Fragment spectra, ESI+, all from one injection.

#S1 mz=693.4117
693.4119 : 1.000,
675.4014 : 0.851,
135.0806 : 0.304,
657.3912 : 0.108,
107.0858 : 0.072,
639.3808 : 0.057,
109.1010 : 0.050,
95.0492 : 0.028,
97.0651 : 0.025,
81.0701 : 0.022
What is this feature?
Tentative composition C40H57N2O8+. Retention 7.3 min.
Peak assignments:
693.4119: C40H57N2O8+ (precursor)
675.4014: C40H55N2O7+ (H2O lost)
657.3912: C40H53N2O6+ (2 H2O lost)
639.3808: C40H51N2O5+ (3 H2O lost)
135.0806: C9H11O+
109.1010: C8H13+
107.0858: C8H11+
Structure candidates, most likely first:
CNCCNCC1=CC2CC3(O)C4(CCCC15OC(=O)C=C5C24)CCC1C2(C=O)CCC(O)C4CC5C=CCC(C)C5CC(C(O)C13O)C42O as [M+H]+, p=0.16
COCCCOC1CCC2(C)C(C1)C(=O)C=C1C3(O)CCC4C(C)(O)C(O)C5OC6C(O)NC(CC6C5C)C(=O)N5CC5CC#CC12CCC43C as [M+H-H2O]+, p=0.04
other, p=0.80

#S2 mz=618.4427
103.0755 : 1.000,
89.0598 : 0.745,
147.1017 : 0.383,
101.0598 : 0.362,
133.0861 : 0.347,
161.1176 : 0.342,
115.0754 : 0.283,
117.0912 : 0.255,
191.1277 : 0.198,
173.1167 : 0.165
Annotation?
C29H64NO12+; most likely C29H60O12 as [M+NH4]+. No structure assigned. Likely class: Organooxygen compounds. Retention 7.2 min.
Peak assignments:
191.1277: C9H19O4+
173.1167: C9H17O3+
161.1176: C8H17O3+
147.1017: C7H15O3+
133.0861: C6H13O3+
117.0912: C6H13O2+
115.0754: C6H11O2+
103.0755: C5H11O2+
101.0598: C5H9O2+
89.0598: C4H9O2+

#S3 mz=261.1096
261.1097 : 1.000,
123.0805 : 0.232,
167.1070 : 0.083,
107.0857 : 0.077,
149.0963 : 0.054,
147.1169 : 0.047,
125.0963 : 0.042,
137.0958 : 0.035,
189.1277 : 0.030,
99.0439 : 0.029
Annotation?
C13H18NaO4+; most likely C13H18O4 as [M+Na]+. No structure assigned. Retention 7.1 min.
Peak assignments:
261.1097: C13H18NaO4+ (precursor)
167.1070: C10H15O2+ (C3H3NaO2 lost)
149.0963: C10H13O+
147.1169: C11H15+
137.0958: C9H13O+
125.0963: C8H13O+
123.0805: C8H11O+
107.0857: C8H11+
99.0439: C5H7O2+

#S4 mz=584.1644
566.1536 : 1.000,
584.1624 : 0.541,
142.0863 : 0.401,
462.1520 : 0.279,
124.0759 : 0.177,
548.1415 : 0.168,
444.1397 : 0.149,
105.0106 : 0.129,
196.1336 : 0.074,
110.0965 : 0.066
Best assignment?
Losses from the precursor: H2O to 566.1536. Low-mass fragments fit 142.0863 C7H12NO2+, 124.0759 C7H10NO+, 110.0965 C7H12N+. Formula: undetermined. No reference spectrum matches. Retention 6.9 min.

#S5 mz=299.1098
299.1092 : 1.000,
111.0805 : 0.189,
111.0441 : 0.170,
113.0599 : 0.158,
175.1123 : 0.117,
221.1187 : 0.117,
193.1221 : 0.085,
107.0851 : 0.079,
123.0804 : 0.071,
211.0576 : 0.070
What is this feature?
Low-mass fragments fit 113.0599 C6H9O2+, 111.0805 C7H11O+, 111.0441 C6H7O2+, 107.0851 C8H11+. Formula: undetermined. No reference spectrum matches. Retention 6.8 min.

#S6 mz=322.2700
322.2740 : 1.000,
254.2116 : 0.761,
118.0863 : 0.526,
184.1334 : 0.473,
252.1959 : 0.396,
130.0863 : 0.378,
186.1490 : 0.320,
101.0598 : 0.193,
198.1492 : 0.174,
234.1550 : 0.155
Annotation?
Low-mass fragments fit 130.0863 C6H12NO2+, 118.0863 C5H12NO2+, 101.0598 C5H9O2+. Formula: undetermined. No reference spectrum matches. Retention 7.3 min.

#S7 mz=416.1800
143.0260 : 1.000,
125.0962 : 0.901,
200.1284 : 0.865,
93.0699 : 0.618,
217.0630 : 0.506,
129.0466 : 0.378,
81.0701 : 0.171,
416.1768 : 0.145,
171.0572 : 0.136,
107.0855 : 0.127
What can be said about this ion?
Low-mass fragments fit 125.0962 C8H13O+, 107.0855 C8H11+, 93.0699 C7H9+, 81.0701 C6H9+. Formula: undetermined. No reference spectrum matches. Retention 7.0 min.

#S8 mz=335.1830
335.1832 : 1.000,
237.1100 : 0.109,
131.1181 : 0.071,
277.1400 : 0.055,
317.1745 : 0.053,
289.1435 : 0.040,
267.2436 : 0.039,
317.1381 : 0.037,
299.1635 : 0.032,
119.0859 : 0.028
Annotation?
Tentative composition C17H28NaO5+. A better scan would help confirm this. Retention 6.9 min.
Peak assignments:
335.1832: C17H28NaO5+ (precursor)
277.1400: C14H22NaO4+ (C3H6O lost)
237.1100: C11H18NaO4+ (C6H10O lost)
119.0859: C9H11+
Structure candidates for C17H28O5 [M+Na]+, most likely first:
Arteether, CCOC1OC2OC3(C)CCC4C(C)CCC(C1C)C24OO3, p=0.18
other, p=0.82

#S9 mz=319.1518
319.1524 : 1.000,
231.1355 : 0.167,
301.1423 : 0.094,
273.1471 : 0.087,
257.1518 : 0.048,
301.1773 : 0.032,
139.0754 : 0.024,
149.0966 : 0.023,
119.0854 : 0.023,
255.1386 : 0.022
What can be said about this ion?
C16H24NaO5+; most likely C16H24O5 as [M+Na]+. No structure assigned. Retention 6.9 min.
Peak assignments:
319.1524: C16H24NaO5+ (precursor)
301.1423: C16H22NaO4+ (H2O lost)
273.1471: C15H22NaO3+ (CH2O2 lost)
257.1518: C15H22NaO2+ (CH2O3 lost)
231.1355: C13H20NaO2+ (C3H4O3 lost)
149.0966: C10H13O+
139.0754: C8H11O2+
119.0854: C9H11+

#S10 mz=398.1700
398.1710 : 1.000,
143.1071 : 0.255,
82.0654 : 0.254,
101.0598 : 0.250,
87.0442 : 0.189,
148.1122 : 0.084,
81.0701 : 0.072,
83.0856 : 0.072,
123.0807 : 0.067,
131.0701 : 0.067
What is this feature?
Low-mass fragments fit 148.1122 C10H14N+, 143.1071 C8H15O2+, 123.0807 C8H11O+, 101.0598 C5H9O2+, 87.0442 C4H7O2+, 83.0856 C6H11+, 82.0654 C5H8N+, 81.0701 C6H9+. Formula: undetermined. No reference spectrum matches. Retention 6.6 min.

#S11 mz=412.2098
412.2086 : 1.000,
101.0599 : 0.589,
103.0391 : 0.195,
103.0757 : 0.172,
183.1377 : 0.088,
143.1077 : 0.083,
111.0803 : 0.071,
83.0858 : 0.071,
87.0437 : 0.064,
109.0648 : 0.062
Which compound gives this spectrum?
Low-mass fragments fit 103.0757 C5H11O2+, 103.0391 C4H7O3+, 101.0599 C5H9O2+, 87.0437 C4H7O2+, 83.0858 C6H11+. Candidate ion formulas, none certain: C17H35NO8P+, score 0.15. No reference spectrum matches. Retention 7.4 min.

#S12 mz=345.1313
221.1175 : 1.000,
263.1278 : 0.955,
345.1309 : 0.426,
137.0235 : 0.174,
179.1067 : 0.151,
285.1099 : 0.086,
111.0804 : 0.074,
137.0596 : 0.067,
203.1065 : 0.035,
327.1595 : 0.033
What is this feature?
Tentative composition C17H22NaO6+. Retention 7.1 min.
Peak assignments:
345.1309: C17H22NaO6+ (precursor)
285.1099: C15H18NaO4+ (C2H4O2 lost)
263.1278: C15H19O4+ (C2H3NaO2 lost)
221.1175: C13H17O3+
179.1067: C11H15O2+
137.0596: C8H9O2+
137.0235: C7H5O3+
111.0804: C7H11O+

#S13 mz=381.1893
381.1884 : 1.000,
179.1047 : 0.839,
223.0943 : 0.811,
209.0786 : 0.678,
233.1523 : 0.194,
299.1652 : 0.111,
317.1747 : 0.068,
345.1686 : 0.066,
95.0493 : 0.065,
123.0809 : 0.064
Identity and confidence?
Low-mass fragments fit 123.0809 C8H11O+, 95.0493 C6H7O+. Candidate ion formulas, none certain: C18H30NaO7+, score 0.14. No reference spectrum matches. Retention 7.1 min.

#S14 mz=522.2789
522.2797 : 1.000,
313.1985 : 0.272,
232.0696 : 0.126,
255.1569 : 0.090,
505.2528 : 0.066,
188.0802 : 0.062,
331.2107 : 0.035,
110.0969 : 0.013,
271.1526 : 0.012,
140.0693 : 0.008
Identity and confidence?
Losses from the precursor: NH3 to 505.2528. Candidate ion formulas, none certain: C24H41N3NaO8+, score 0.60. If right, neutral C24H41N3O8, [M+Na]+. Assuming C24H41N3NaO8+: peaks explained: 505.2528 C24H38N2NaO8+, 271.1526 C12H24NaO5+, 255.1569 C12H24NaO4+, 232.0696 C9H11N3NaO3+, 188.0802 C8H11N3NaO+, 110.0969 C7H12N+. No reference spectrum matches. Retention 7.0 min.

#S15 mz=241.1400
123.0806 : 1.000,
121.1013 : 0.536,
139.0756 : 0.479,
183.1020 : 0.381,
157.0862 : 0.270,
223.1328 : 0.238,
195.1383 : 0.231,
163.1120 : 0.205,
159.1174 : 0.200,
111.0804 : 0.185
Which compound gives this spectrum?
Formula: undetermined. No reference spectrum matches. Retention 6.8 min.

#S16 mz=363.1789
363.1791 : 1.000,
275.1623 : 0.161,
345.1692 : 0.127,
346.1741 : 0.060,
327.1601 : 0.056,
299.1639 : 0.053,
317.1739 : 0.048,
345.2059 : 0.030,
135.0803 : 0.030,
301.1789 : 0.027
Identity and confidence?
Tentative composition C20H27O6+. A better scan would help confirm this. Retention 6.8 min.
Peak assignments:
363.1791: C20H27O6+ (precursor)
345.1692: C20H25O5+ (H2O lost)
327.1601: C20H23O4+ (2 H2O lost)
317.1739: C19H25O4+ (CH2O2 lost)
301.1789: C19H25O3+ (CH2O3 lost)
299.1639: C19H23O3+ (CH2O2 + H2O lost)
135.0803: C9H11O+

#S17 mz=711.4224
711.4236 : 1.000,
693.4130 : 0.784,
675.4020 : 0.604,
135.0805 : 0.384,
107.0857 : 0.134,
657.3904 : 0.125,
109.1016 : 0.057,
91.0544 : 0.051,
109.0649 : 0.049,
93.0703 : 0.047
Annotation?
Tentative composition C40H59N2O9+. Retention 6.8 min.
Peak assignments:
711.4236: C40H59N2O9+ (precursor)
693.4130: C40H57N2O8+ (H2O lost)
675.4020: C40H55N2O7+ (2 H2O lost)
657.3904: C40H53N2O6+ (3 H2O lost)
135.0805: C9H11O+
109.1016: C8H13+
109.0649: C7H9O+
107.0857: C8H11+
93.0703: C7H9+
91.0544: C7H7+

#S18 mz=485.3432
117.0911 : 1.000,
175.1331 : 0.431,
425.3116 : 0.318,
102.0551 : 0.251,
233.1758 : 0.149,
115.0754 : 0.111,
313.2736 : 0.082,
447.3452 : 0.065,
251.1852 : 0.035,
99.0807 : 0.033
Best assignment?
Tentative composition C22H49N2O9+. Retention 7.2 min.
Peak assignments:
425.3116: C21H45O8+ (CH4N2O lost)
313.2736: C19H37O3+
233.1758: C12H25O4+
175.1331: C9H19O3+
117.0911: C6H13O2+
115.0754: C6H11O2+
102.0551: C4H8NO2+

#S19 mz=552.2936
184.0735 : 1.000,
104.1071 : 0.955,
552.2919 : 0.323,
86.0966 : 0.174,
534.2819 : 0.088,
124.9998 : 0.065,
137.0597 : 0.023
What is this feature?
Candidate ion formulas, none certain: C30H43NNaO7+, score 0.70. If right, neutral C30H43NO7, [M+Na]+. Assuming C30H43NNaO7+: assigned ions: 534.2819 C30H41NNaO6+, 184.0735 C10H11NNaO+, 104.1071 C5H14NO+, 86.0966 C5H12N+. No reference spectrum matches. Retention 6.7 min.

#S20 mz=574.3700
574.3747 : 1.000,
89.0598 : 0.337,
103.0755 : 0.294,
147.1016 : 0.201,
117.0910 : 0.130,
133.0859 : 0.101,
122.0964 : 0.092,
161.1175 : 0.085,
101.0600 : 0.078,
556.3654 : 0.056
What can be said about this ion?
Low-mass fragments fit 161.1175 C8H17O3+, 122.0964 C8H12N+, 103.0755 C5H11O2+, 101.0600 C5H9O2+, 89.0598 C4H9O2+. Possible markers: 89.0598 (polyethylene glycol unit). Candidate ion formulas, none certain: C28H52N3O9+, score 0.17. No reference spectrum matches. Retention 7.3 min.

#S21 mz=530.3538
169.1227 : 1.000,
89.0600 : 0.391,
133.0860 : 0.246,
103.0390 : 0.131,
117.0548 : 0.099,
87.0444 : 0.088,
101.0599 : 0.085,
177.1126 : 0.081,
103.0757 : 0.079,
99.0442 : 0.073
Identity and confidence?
Tentative composition C24H52NO11+. Retention 6.9 min.
Peak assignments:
177.1126: C8H17O4+
169.1227: C10H17O2+
133.0860: C6H13O3+
117.0548: C5H9O3+
103.0757: C5H11O2+
103.0390: C4H7O3+
101.0599: C5H9O2+
99.0442: C5H7O2+
89.0600: C4H9O2+
87.0444: C4H7O2+

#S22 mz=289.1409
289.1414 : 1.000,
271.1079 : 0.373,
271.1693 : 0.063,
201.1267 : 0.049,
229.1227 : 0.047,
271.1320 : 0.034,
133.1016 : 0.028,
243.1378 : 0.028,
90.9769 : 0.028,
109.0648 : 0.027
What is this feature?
C15H22NaO4+; most likely C15H22O4 as [M+Na]+. No structure assigned. Retention 7.0 min.

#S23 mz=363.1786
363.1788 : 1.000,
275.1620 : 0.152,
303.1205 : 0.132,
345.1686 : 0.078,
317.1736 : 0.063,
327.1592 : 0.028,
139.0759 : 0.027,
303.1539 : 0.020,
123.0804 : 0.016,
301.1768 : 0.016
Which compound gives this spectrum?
Tentative composition C20H27O6+. A better scan would help confirm this. Retention 7.2 min.

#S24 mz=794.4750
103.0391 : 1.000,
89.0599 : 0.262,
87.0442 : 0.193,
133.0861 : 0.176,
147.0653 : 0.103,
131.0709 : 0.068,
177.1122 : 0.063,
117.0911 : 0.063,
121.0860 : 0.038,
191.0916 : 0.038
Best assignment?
Low-mass fragments fit 133.0861 C6H13O3+, 131.0709 C6H11O3+, 117.0911 C6H13O2+, 103.0391 C4H7O3+, 89.0599 C4H9O2+, 87.0442 C4H7O2+. Possible markers: 133.0861 (polyethylene glycol unit), 89.0599 (polyethylene glycol unit). Formula: undetermined. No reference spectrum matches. Retention 6.9 min.

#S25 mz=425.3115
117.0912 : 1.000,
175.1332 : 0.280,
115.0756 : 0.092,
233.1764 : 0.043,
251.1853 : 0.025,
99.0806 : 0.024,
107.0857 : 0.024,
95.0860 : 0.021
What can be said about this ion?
[M+H]+ of C21H44O8; best candidate, uncertain: PPG (7), CC(O)COC(C)COC(C)COC(C)COC(C)COC(C)COC(C)CO. Likely class: Organooxygen compounds. Retention 7.0 min.
Peak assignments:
175.1332: C9H19O3+
117.0912: C6H13O2+
115.0756: C6H11O2+
Structure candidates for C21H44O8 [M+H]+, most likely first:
PPG (7), CC(O)COC(C)COC(C)COC(C)COC(C)COC(C)COC(C)CO, p=0.69
CC(O)COCC(C)OCC(C)OCC(C)OCC(C)OCC(C)OCC(C)O, p=0.07
OCCCOCCCOCCCOCCCOCCCOCCCOCCCO, p=0.06
other, p=0.18

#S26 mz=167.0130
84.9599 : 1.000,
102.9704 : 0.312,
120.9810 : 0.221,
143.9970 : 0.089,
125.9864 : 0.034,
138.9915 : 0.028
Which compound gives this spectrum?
Likely inorganic or metal-containing ion. Retention 6.9 min.

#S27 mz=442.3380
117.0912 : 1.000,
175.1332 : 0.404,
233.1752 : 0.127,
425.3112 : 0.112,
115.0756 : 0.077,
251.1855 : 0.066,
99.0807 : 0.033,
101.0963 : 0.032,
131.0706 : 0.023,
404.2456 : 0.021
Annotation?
Likely PPG (7), CC(O)COC(C)COC(C)COC(C)COC(C)COC(C)COC(C)CO (C21H44O8, [M+NH4]+). Likely class: Organooxygen compounds. Retention 7.0 min.
Peak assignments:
425.3112: C21H45O8+ (NH3 lost)
251.1855: C12H27O5+
233.1752: C12H25O4+
175.1332: C9H19O3+
117.0912: C6H13O2+
115.0756: C6H11O2+
Structure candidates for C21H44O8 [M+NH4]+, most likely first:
PPG (7), CC(O)COC(C)COC(C)COC(C)COC(C)COC(C)COC(C)CO, p=0.76
CC(O)COCC(C)OCC(C)OCC(C)OCC(C)OCC(C)OCC(C)O, p=0.04
other, p=0.20

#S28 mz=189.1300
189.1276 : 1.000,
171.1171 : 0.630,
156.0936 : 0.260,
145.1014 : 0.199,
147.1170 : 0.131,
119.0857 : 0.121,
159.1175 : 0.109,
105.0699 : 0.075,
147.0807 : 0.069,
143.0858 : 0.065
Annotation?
C13H17O+; most likely C13H16O as [M+H]+. No structure assigned. Retention 7.0 min.
Peak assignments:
189.1276: C13H17O+ (precursor)
171.1171: C13H15+ (H2O lost)
159.1175: C12H15+ (CH2O lost)
156.0936: C12H12+•
147.1170: C11H15+ (C2H2O lost)
147.0807: C10H11O+ (C3H6 lost)
145.1014: C11H13+ (C2H4O lost)
143.0858: C11H11+ (C2H6O lost)
119.0857: C9H11+ (C4H6O lost)
105.0699: C8H9+ (C5H8O lost)

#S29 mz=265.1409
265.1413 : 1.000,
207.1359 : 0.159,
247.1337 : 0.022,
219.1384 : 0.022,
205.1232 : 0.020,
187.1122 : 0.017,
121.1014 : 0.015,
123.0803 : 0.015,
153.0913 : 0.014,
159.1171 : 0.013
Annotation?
C13H22NaO4+; most likely C13H22O4 as [M+Na]+. No structure assigned. A better scan would help confirm this. Retention 7.3 min.
Peak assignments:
265.1413: C13H22NaO4+ (precursor)
207.1359: C11H20NaO2+ (C2H2O2 lost)
205.1232: C13H17O2+ (H5NaO2 lost)
187.1122: C13H15O+ (H7NaO3 lost)
159.1171: C12H15+
153.0913: C9H13O2+
123.0803: C8H11O+
121.1014: C9H13+

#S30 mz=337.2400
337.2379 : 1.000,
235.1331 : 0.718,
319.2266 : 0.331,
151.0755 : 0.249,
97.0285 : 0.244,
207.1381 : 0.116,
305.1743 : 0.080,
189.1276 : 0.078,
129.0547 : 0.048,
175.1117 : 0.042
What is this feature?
Tentative composition C20H33O4+. Retention 7.4 min.
Peak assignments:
337.2379: C20H33O4+ (precursor)
319.2266: C20H31O3+ (H2O lost)
235.1331: C14H19O3+
207.1381: C13H19O2+
189.1276: C13H17O+
175.1117: C12H15O+
151.0755: C9H11O2+
129.0547: C6H9O3+
97.0285: C5H5O2+

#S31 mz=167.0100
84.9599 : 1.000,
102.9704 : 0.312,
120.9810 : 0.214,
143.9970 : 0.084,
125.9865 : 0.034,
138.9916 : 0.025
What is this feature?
Probably not a sample metabolite as such: calcium adduct ion, CaC3H8N2O2Na+. Retention 7.0 min.

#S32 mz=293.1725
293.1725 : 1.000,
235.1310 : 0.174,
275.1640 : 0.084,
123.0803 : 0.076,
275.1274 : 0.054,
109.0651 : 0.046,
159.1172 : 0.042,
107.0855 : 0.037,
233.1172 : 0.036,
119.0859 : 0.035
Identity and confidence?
Tentative composition C15H26NaO4+. Retention 6.8 min.
Peak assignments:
293.1725: C15H26NaO4+ (precursor)
235.1310: C12H20NaO3+ (C3H6O lost)
159.1172: C12H15+
123.0803: C8H11O+
119.0859: C9H11+
109.0651: C7H9O+
107.0855: C8H11+

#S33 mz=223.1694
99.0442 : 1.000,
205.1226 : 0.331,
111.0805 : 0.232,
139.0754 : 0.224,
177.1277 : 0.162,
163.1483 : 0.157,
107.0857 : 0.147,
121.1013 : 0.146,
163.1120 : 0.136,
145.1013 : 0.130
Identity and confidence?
C14H23O2+; most likely C14H22O2 as [M+H]+. No structure assigned. Retention 7.3 min.
Peak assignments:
177.1277: C12H17O+ (C2H6O lost)
163.1483: C12H19+ (C2H4O2 lost)
163.1120: C11H15O+ (C3H8O lost)
145.1013: C11H13+ (C3H10O2 lost)
139.0754: C8H11O2+ (C6H12 lost)
121.1013: C9H13+
111.0805: C7H11O+
107.0857: C8H11+
99.0442: C5H7O2+

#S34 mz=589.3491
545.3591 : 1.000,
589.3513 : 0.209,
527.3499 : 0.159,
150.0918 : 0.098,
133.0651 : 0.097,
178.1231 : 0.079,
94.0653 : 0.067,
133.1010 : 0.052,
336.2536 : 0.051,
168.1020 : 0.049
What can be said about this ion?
Tentative composition C32H49N2O8+. Retention 6.9 min.
Peak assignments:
589.3513: C32H49N2O8+ (precursor)
545.3591: C31H49N2O6+ (CO2 lost)
527.3499: C31H47N2O5+ (CH2O3 lost)
336.2536: C20H34NO3+
178.1231: C11H16NO+
168.1020: C9H14NO2+
150.0918: C9H12NO+
133.1010: C10H13+
133.0651: C9H9O+
94.0653: C6H8N+

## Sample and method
Species: Pseudo-nitzschia multiseries
Mass spectrometer: Q-Exactive
Material: culture dissolved organic matter
Extract: unfiltered
Dataset: Pseudonitzschia Metabolomes
Keywords: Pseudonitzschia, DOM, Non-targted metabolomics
